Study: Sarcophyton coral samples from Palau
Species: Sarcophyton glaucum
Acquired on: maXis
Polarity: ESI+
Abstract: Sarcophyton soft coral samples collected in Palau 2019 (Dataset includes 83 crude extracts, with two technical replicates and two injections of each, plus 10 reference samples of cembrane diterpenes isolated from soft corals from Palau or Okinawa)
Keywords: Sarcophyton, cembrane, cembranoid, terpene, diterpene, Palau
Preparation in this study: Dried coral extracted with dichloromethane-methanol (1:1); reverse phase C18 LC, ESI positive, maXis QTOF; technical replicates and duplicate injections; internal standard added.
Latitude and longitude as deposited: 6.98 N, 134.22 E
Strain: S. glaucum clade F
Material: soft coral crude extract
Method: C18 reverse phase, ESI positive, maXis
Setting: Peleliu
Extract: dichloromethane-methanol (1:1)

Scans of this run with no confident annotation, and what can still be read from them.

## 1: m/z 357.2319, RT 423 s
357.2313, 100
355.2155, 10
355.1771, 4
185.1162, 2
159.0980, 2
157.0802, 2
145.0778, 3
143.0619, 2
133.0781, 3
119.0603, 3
Low-mass fragments fit 119.0603 C7H7N2+. Formula: undetermined. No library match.

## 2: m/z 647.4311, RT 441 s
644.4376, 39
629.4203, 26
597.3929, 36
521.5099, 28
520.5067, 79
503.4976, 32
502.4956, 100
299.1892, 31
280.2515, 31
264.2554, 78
Neutral losses: H2O to 629.4203. Formula: undetermined. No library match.

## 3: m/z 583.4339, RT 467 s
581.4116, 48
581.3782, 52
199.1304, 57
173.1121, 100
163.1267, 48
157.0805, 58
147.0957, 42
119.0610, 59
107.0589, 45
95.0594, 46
Formula: undetermined. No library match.

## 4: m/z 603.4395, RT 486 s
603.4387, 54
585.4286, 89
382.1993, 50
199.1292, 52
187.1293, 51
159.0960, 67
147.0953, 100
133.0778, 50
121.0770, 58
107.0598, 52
Neutral losses: H2O to 585.4286. Formula: undetermined. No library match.

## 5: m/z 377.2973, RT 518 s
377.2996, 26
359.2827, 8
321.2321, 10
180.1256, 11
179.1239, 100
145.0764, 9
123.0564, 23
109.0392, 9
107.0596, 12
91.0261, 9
Low-mass fragments fit 109.0392 C5H5N2O+. Formula: undetermined. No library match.

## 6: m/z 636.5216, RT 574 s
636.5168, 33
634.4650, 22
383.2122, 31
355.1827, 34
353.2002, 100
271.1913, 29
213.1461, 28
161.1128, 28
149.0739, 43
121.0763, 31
Low-mass fragments fit 121.0763 C7H9N2+. Formula: undetermined. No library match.

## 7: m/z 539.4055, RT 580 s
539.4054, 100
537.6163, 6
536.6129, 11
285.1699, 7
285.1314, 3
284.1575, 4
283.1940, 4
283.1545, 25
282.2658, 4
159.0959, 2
Formula: undetermined. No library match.

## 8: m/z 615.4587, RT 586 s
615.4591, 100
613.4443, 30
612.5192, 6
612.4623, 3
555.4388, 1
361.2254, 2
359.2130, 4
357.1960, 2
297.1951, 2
Formula candidates: C33H63N2O8+ 0.24. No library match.

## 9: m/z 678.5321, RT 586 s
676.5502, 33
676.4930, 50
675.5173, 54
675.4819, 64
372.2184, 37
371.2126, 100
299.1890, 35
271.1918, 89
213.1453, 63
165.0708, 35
Formula: undetermined. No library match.

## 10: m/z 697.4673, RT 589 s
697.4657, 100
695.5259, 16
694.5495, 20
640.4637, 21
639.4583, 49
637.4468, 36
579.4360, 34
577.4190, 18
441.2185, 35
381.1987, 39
Best ion formula, uncertain: C40H66NaO8+. This scan alone may not settle the call.

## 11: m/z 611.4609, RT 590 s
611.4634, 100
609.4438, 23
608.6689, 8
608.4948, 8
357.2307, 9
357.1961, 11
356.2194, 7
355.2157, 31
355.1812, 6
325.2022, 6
Formula: undetermined. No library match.

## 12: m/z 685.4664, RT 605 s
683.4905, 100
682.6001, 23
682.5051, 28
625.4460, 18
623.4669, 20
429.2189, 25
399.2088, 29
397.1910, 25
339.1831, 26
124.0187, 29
Formula: undetermined. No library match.

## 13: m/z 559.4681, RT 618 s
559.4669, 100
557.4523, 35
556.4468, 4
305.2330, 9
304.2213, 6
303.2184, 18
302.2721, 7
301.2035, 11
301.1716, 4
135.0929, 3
Formula candidates: C31H63N2O6+ 0.13. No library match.

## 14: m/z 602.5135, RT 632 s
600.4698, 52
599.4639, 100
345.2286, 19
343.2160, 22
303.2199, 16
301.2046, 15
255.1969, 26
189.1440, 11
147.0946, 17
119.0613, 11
Formula: undetermined. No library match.

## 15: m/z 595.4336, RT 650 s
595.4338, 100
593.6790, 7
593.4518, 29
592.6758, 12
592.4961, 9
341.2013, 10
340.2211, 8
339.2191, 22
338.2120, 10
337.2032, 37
Formula: undetermined. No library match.

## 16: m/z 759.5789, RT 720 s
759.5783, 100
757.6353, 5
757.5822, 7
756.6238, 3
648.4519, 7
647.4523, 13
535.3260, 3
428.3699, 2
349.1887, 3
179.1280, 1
Best ion formula, uncertain: C46H79O8+.

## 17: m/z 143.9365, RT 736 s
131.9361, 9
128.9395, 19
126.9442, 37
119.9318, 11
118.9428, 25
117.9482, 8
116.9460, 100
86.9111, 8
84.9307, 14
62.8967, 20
Likely inorganic or metal-containing ion. (p = 0.80)
